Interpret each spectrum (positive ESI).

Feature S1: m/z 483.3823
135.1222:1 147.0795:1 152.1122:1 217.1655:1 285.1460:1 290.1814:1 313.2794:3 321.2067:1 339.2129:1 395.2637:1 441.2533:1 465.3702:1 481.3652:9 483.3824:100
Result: Ion formula probably C30H52NaO3+. This scan alone may not settle the call. Retention time: 9.9 min.

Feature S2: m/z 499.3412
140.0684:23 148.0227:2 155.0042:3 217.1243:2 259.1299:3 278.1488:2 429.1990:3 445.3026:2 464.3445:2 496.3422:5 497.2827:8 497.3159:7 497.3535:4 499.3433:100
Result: No confident match or formula. Retention time: 9.9 min.

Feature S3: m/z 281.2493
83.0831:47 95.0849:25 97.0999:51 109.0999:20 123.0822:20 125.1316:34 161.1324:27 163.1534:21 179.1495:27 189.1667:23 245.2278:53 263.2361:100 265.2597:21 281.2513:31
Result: Ion formula C18H33O2+; adduct and structure open. Some main peaks are unassigned, so the spectrum may be mixed. Retention time: 9.8 min.

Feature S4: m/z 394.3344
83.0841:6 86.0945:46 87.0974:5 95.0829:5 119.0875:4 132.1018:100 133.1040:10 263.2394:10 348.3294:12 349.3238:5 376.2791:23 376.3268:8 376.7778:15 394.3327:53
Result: Ion formula C24H44NO3+; adduct and structure open. This scan alone may not settle the call. Retention time: 9.9 min.

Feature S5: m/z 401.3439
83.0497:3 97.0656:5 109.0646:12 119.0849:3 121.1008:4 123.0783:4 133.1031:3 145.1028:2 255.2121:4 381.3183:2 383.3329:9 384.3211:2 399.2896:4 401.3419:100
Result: Ion formula C27H45O2+; adduct and structure open. Retention time: 9.9 min.

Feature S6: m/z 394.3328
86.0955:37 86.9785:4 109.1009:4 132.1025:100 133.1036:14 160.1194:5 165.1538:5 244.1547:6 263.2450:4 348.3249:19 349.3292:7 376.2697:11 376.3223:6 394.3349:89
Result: Likely formula C24H43NO3 ([M+H]+, ion C24H44NO3+). This scan alone may not settle the call. Estimated probability 0.71. Retention time: 9.9 min.
Peaks:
  86.0955 C5H12N+
  109.1009 C8H13+
  132.1025 C6H14NO2+
  348.3249 C23H42NO+
  376.3223 C24H42NO2+
  394.3349 C24H44NO3+ precursor

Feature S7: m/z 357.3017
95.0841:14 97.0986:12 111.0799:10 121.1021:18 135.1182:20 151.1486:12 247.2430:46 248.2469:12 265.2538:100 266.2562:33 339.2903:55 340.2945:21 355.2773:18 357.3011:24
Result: Likely formula C21H40O4 ([M+H]+, ion C21H41O4+). This scan alone may not settle the call. Estimated probability 0.92. Retention time: 9.9 min.
Peaks:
  111.0799 C7H11O+
  121.1021 C9H13+
  151.1486 C11H19+
  247.2430 C18H31+
  265.2538 C18H33O+
  339.2903 C21H39O3+
  357.3011 C21H41O4+ precursor

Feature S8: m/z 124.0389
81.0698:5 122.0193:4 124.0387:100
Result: Ion formula probably C6H6NO2+. This scan alone may not settle the call. Retention time: 9.8 min.

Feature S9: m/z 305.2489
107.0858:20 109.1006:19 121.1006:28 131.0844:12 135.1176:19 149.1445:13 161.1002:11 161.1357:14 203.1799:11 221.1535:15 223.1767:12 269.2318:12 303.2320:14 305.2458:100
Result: Ion formula C20H33O2+; adduct and structure open. Retention time: 9.8 min.

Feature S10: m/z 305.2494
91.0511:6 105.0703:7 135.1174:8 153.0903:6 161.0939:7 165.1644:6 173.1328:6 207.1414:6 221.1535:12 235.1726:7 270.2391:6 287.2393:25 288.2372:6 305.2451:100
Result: Precursor loses H2O to 287.2393. Candidate ion formulas, none certain: C20H33O2+ (49% of fragment height). If right, neutral C20H32O2, [M+H]+. Assuming C20H33O2+: peaks explained: 287.2393 C20H31O+, 221.1535 C14H21O2+, 173.1328 C13H17+, 165.1644 C12H21+, 153.0903 C9H13O2+, 135.1174 C10H15+, 105.0703 C8H9+. Retention time: 9.8 min.

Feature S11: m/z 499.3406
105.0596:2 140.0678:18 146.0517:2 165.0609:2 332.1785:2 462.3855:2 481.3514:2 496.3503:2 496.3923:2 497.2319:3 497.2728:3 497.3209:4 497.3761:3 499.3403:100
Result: Unknown. Retention time: 9.9 min.

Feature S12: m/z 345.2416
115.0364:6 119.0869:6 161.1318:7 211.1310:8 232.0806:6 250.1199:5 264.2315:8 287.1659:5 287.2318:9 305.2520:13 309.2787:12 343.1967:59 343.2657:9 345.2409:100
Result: Ion formula probably C20H34NaO3+. Another ion of the same compound would help confirm this. Retention time: 9.8 min.

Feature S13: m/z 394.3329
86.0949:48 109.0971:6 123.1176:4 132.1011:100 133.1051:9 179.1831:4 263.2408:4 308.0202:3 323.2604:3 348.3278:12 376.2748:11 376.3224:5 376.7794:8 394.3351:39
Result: Likely formula C24H43NO3 ([M+H]+, ion C24H44NO3+). This scan alone may not settle the call. Estimated probability 0.71. Retention time: 9.9 min.
Peaks:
  123.1176 C9H15+
  132.1011 C6H14NO2+
  348.3278 C23H42NO+
  376.3224 C24H42NO2+
  394.3351 C24H44NO3+ precursor

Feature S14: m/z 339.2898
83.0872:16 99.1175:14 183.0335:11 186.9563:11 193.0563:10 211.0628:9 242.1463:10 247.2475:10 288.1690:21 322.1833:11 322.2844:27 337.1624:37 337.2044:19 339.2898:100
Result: Ion formula probably C21H39O3+. Retention time: 9.8 min.

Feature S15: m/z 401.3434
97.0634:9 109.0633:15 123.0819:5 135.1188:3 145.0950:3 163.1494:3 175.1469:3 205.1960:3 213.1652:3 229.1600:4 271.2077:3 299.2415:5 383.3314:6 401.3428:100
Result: Ion formula C27H45O2+; adduct and structure open. This scan alone may not settle the call. Retention time: 9.9 min.

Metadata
Source: Mus musculus
Instrument: maXis
Preparation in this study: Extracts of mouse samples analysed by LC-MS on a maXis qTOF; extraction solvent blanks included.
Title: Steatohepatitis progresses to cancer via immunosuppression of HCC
